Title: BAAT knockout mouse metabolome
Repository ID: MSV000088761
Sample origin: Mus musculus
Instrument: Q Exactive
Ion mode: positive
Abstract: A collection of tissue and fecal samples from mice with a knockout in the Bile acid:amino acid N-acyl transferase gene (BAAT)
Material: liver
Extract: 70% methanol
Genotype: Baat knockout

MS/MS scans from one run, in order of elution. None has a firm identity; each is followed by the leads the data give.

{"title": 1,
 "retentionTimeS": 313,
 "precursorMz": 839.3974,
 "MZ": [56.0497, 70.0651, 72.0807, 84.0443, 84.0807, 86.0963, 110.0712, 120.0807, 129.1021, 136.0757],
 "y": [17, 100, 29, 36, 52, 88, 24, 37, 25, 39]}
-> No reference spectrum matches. No formula scored well. Low-mass fragments fit 136.0757 C8H10NO+, 129.1021 C6H13N2O+, 120.0807 C8H10N+, 110.0712 C5H8N3+, 86.0963 C5H12N+, 84.0807 C5H10N+, 84.0443 C4H6NO+, 72.0807 C4H10N+, 70.0651 C4H8N+, 56.0497 C3H6N+.

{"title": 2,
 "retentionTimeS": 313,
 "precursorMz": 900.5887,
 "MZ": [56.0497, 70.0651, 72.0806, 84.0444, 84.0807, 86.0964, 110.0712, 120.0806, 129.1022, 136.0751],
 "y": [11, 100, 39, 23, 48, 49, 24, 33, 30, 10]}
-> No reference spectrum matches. No formula scored well. Low-mass fragments fit 129.1022 C6H13N2O+, 120.0806 C8H10N+, 110.0712 C5H8N3+, 86.0964 C5H12N+, 84.0807 C5H10N+, 84.0444 C4H6NO+, 72.0806 C4H10N+, 70.0651 C4H8N+, 56.0497 C3H6N+.

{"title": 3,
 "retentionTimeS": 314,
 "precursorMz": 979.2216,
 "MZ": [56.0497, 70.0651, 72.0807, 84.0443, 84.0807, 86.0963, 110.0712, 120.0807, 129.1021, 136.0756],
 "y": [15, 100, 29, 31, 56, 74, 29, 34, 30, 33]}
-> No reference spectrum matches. No formula scored well. Low-mass fragments fit 136.0756 C8H10NO+, 129.1021 C6H13N2O+, 120.0807 C8H10N+, 110.0712 C5H8N3+, 86.0963 C5H12N+, 84.0807 C5H10N+, 84.0443 C4H6NO+, 72.0807 C4H10N+, 70.0651 C4H8N+, 56.0497 C3H6N+.
